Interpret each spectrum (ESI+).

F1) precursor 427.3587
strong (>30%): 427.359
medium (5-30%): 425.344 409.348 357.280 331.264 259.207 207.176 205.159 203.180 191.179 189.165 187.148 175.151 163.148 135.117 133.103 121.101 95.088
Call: The ion is C29H47O2+. Retention time: 7.6 min.

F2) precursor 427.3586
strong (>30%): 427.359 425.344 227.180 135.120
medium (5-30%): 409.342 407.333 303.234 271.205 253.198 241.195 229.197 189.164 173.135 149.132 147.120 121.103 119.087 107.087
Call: The ion is C29H47O2+. Retention time: 7.6 min.

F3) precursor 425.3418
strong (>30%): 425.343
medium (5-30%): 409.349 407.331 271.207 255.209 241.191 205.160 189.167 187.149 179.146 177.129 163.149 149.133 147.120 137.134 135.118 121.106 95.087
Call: The ion is C29H45O2+. Retention time: 7.9 min.

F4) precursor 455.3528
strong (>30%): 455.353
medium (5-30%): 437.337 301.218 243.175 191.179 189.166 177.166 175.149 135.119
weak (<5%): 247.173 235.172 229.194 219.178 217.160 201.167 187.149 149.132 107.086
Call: The ion is C30H47O3+. Retention time: 8.0 min.

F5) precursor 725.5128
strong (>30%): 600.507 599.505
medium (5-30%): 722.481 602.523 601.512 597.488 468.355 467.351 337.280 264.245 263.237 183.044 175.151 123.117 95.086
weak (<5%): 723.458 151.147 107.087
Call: C41H74O8P+; most likely C41H73O8P as [M+H]+. No structure assigned. Retention time: 8.3 min.
Candidates for C41H73O8P [M+H]+, with the chance of each: 30% CCCCCC=CCC=CCCCCCCCC(=O)OCC(COP(=O)(O)OCC)OC(=O)CCCCCCCC=CCC=CCCCCC; 9% CCC=CCC=CCC=CCCCCCCCCCC(=O)OC(COC(=O)CCCCCCCC=CCCCCCC)COP(=O)(O)OCC; 61% not listed

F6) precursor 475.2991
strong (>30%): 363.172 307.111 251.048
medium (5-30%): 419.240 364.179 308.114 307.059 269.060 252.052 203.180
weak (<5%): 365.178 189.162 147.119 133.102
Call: C28H44O4P+; most likely C28H43O4P as [M+H]+. No structure assigned. Class: Organic phosphoric acids and derivatives. Retention time: 8.4 min.
Candidates for C28H43O4P [M+H]+, with the chance of each: 30% bis(2,4-ditert-butylphenyl) hydrogen phosphate, CC(C)(C)c1ccc(OP(=O)(O)Oc2ccc(C(C)(C)C)cc2C(C)(C)C)c(C(C)(C)C)c1; 7% bis(2,6-ditert-butylphenyl) hydrogen phosphate, CC(C)(C)c1cccc(C(C)(C)C)c1OP(=O)(O)Oc1c(C(C)(C)C)cccc1C(C)(C)C; 4% CC(C)(C)CC(C)(C)c1ccc(OP(=O)(O)Oc2ccc(C(C)(C)CC(C)(C)C)cc2)cc1; 3% bis(3,5-ditert-butylphenyl) hydrogen phosphate, CC(C)(C)c1cc(OP(=O)(O)Oc2cc(C(C)(C)C)cc(C(C)(C)C)c2)cc(C(C)(C)C)c1; 56% not listed

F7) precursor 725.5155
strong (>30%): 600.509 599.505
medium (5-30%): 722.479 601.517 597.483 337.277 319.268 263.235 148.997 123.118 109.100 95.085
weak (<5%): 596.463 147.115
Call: C41H74O8P+; most likely C41H73O8P as [M+H]+. No structure assigned. Retention time: 8.4 min.
Candidates for C41H73O8P [M+H]+, with the chance of each: 30% CCCCCC=CCC=CCCCCCCCC(=O)OCC(COP(=O)(O)OCC)OC(=O)CCCCCCCC=CCC=CCCCCC; 9% CCC=CCC=CCC=CCCCCCCCCCC(=O)OC(COC(=O)CCCCCCCC=CCCCCCC)COP(=O)(O)OCC; 61% not listed

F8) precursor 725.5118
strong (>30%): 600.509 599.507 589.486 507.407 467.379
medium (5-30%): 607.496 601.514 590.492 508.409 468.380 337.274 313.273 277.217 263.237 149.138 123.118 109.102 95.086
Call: C41H74O8P+; most likely C41H73O8P as [M+H]+. No structure assigned. Class: Glycerophospholipids. Retention time: 8.6 min.
Candidates for C41H73O8P [M+H]+, with the chance of each: 16% CCCCCC=CCC=CCCCCCCCC(=O)OCC(COP(=O)(O)OCC)OC(=O)CCCCCCCC=CCC=CCCCCC; 16% CCC=CCC=CCC=CCC=CCCCCCCC(=O)OC(COC(=O)CCCCCCCCCCCCCCC)COP(=O)(O)OCC; 3% CCCCC=CCCCCCCCC(=O)OCC(COP(=O)(O)OCC)OC(=O)CCCCCCCCC=CCC=CCC=CCCCCC; 65% not listed

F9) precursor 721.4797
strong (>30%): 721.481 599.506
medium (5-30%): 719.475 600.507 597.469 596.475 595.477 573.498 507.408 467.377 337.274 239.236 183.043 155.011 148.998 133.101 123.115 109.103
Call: C39H71NaO8P+; most likely C39H71O8P as [M+Na]+. No structure assigned. Retention time: 8.9 min.
Candidates for C39H71O8P [M+Na]+, with the chance of each: 30% CCC=CCC=CCC=CCCCCCCCC(=O)OC(COC(=O)CCCCCCCCCCCCCCC)COP(=O)(O)OCC; 5% CCCCCC=CCCCCCCCC(=O)OCC(COP(=O)(O)OCC)OC(=O)CCCCCCCC=CCC=CCCCCCC; 4% CCC=CCC=CCC=CCCCCCCCCCC(=O)OC(COC(=O)CCCCCCCCCCCCC)COP(=O)(O)OCC; 61% not listed

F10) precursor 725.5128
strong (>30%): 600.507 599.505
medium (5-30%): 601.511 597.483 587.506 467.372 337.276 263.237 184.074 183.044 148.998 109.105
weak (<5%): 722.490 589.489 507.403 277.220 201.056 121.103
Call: C41H74O8P+; most likely C41H73O8P as [M+H]+. No structure assigned. Retention time: 8.9 min.
Candidates for C41H73O8P [M+H]+, with the chance of each: 30% CCCCCC=CCC=CCCCCCCCC(=O)OCC(COP(=O)(O)OCC)OC(=O)CCCCCCCC=CCC=CCCCCC; 9% CCC=CCC=CCC=CCCCCCCCCCC(=O)OC(COC(=O)CCCCCCCC=CCCCCCC)COP(=O)(O)OCC; 61% not listed

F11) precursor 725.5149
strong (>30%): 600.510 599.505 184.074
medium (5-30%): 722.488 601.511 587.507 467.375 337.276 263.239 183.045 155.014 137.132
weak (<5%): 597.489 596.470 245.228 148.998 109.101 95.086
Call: Tentative formulas, best first: C39H75NaO8P+ (100% of fragment height). Retention time: 8.9 min.

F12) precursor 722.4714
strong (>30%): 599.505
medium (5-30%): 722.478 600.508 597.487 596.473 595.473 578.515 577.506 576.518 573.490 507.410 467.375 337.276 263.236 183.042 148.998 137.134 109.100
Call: Fragments with one fitting formula: 137.134 C10H17+. Retention time: 9.0 min.

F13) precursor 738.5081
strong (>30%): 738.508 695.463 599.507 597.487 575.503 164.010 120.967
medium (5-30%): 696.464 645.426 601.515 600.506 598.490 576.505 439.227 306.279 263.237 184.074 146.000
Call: The ion is C39H74NNaO8P+. Retention time: 9.1 min.

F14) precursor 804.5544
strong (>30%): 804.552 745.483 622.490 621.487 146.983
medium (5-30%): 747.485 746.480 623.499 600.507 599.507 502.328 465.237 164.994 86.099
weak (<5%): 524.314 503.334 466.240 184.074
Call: C44H80NNaO8P+; most likely C44H80NO8P as [M+Na]+. No structure assigned. Retention time: 9.2 min.

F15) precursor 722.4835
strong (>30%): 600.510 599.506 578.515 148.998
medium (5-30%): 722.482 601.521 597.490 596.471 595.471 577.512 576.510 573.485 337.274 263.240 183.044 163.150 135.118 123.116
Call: Fragments with one fitting formula: 163.150 C12H19+, 135.118 C10H15+. Retention time: 9.4 min.

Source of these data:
Species named by the depositors: Homo sapiens
Mass spectrometer: maXis II
Food description: Orange fruit
Material: orange
Data set: Foodomics - Workshop Dataset
